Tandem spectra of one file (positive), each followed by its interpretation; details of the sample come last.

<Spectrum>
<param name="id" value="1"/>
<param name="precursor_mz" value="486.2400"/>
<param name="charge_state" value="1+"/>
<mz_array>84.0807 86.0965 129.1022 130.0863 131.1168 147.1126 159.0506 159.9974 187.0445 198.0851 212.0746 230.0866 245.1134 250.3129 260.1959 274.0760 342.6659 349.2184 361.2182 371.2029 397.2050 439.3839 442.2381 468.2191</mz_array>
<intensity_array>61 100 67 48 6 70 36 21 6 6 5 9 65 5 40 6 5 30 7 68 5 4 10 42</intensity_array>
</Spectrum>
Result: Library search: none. No confident formula. Small ions: 147.1126 C6H15N2O2+, 130.0863 C6H12NO2+, 129.1022 C6H13N2O+, 86.0965 C5H12N+, 84.0807 C5H10N+. Possible markers: 86.0965 (leucine or isoleucine immonium), 84.0807 (lysine or pipecolate immonium). Eluted at 53 s.

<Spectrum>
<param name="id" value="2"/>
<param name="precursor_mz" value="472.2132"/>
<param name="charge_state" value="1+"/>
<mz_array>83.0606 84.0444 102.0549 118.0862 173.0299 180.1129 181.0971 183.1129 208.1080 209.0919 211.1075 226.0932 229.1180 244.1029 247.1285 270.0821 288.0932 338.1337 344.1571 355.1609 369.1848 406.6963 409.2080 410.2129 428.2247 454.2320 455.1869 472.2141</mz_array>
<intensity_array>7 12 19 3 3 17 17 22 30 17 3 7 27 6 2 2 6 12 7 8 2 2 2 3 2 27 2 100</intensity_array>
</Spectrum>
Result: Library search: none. No confident formula. Small ions: 118.0862 C5H12NO2+, 102.0549 C4H8NO2+, 84.0444 C4H6NO+, 83.0606 C4H7N2+. Possible markers: 84.0444 (glutamate or glutamine fragment). Eluted at 69 s.

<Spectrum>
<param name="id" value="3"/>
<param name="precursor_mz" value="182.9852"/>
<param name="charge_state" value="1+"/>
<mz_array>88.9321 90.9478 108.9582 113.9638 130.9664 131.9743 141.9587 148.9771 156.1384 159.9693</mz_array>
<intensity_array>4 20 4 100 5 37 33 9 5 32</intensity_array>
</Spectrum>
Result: Reads as inorganic or metal-containing ion. Eluted at 177 s.

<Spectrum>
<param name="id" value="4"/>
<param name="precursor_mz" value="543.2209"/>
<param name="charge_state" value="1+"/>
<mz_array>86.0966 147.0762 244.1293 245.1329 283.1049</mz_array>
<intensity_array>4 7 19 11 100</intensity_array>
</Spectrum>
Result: Ion C28H32N4NaO6+, likely [2M+Na]+ of C14H16N2O3; structure open. Another ion of the same compound would help confirm this. Eluted at 93 s.
Assigned peaks: m/z 86.0966 C5H12N+ | m/z 147.0762 C5H11N2O3+ | m/z 244.1293 C10H18N3O4+ | m/z 245.1329 C19H17+ | m/z 283.1049 C14H16N2NaO3+

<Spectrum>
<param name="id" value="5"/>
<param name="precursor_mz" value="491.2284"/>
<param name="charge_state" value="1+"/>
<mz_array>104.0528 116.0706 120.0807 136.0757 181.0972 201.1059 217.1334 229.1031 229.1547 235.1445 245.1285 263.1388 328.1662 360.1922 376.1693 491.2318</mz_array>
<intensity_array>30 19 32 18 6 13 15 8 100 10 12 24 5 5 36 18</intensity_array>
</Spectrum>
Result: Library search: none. No confident formula. Small ions: 136.0757 C8H10NO+, 120.0807 C8H10N+, 116.0706 C5H10NO2+. Possible markers: 136.0757 (tyrosine immonium), 120.0807 (phenylalanine immonium). Eluted at 159 s.

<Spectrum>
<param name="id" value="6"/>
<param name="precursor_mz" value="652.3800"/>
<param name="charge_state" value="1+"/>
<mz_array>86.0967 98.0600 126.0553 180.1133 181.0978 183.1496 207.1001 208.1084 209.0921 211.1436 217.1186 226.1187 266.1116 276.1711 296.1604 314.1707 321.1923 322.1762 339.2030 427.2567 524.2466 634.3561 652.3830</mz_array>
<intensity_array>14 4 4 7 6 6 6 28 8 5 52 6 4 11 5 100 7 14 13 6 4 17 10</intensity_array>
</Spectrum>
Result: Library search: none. Formula candidates: C33H54N3O10+ (88% of fragment height). Small ions: 86.0967 C5H12N+. Eluted at 118 s.

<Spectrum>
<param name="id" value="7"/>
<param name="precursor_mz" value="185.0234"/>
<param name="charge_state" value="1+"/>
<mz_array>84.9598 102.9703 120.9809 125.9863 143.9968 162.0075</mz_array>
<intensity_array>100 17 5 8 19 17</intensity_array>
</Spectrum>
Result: Probably not a sample metabolite as such: calcium adduct ion, CaC5H9N2O3+. Eluted at 188 s.

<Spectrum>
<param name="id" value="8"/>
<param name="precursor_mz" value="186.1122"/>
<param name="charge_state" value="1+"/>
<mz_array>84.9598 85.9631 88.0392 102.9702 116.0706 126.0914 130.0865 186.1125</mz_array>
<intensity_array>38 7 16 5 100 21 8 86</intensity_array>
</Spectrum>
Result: Best ion formula, uncertain: C9H16NO3+. Eluted at 65 s.
Assigned peaks: m/z 88.0392 C3H6NO2+ (C6H10O lost) | m/z 116.0706 C5H10NO2+ (C4H6O lost) | m/z 126.0914 C7H12NO+ (C2H4O2 lost) | m/z 130.0865 C6H12NO2+ (C3H4O lost) | m/z 186.1125 C9H16NO3+ (precursor)

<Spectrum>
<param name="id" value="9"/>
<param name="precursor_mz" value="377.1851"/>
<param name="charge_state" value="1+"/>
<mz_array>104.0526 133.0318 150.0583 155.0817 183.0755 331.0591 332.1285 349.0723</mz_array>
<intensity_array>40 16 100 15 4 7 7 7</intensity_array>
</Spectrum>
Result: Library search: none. Formula candidates: C15H29N4O5S+ (66% of fragment height). Small ions: 155.0817 C7H11N2O2+. Eluted at 81 s.

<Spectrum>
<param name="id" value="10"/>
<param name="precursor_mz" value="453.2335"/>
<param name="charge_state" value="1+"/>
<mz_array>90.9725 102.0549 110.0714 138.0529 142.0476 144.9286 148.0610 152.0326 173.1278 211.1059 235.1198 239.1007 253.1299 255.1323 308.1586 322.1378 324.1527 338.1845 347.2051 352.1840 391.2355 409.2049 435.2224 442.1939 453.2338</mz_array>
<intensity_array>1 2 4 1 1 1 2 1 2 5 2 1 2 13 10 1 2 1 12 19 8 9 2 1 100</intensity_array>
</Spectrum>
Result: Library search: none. No confident formula. Small ions: 110.0714 C5H8N3+, 102.0549 C4H8NO2+. Possible markers: 110.0714 (histidine immonium). Eluted at 38 s.

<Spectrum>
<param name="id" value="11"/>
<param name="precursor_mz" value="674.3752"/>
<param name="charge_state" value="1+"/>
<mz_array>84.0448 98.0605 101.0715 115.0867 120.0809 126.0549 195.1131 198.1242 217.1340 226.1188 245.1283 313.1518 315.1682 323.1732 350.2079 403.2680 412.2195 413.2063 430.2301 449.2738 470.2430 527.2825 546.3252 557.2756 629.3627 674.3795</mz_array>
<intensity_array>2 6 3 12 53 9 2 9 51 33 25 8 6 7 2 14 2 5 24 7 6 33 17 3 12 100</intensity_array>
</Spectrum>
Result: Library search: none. No confident formula. Small ions: 126.0549 C6H8NO2+, 120.0809 C8H10N+, 115.0867 C5H11N2O+, 98.0605 C5H8NO+. Possible markers: 120.0809 (phenylalanine immonium). Eluted at 135 s.

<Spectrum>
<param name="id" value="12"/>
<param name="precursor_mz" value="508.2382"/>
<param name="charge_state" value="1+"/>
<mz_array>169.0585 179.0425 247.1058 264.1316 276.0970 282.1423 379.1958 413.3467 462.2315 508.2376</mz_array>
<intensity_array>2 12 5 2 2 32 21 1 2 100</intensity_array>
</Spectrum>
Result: Best ion formula, uncertain: C21H35N5NaO8+. Eluted at 44 s.
Assigned peaks: m/z 169.0585 C5H10N2NaO3+ | m/z 179.0425 C6H8N2NaO3+ | m/z 247.1058 C11H16N2NaO3+ | m/z 264.1316 C11H19N3NaO3+ | m/z 282.1423 C11H21N3NaO4+ | m/z 379.1958 C16H28N4NaO5+ (C5H7NO3 lost) | m/z 462.2315 C20H33N5NaO6+ (CH2O2 lost) | m/z 508.2376 C21H35N5NaO8+ (precursor)

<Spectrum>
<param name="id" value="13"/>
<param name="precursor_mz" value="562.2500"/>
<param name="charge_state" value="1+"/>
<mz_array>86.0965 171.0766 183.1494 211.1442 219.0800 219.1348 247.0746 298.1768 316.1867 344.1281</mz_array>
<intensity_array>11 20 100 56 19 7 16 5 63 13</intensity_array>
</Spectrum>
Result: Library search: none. No confident formula. Small ions: 171.0766 C7H11N2O3+, 86.0965 C5H12N+. Eluted at 117 s.

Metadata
Listed for the study as a whole: Pseudomonas, Bacillus
Acquired on: Q Exactive
This injection: time: 24 h; medium: LB agar
Study: Pseud Bac timecourse 2
Repository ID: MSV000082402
